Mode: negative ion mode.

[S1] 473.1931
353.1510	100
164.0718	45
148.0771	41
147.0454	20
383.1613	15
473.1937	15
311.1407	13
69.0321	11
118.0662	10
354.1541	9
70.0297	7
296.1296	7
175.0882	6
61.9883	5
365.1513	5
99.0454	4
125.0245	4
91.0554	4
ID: Assigned ions: 353.1510 C20H21N2O4-, 164.0718 C9H10NO2-, 148.0771 C9H10NO-. Tentative composition C24H29N2O8-. CE 27.5.
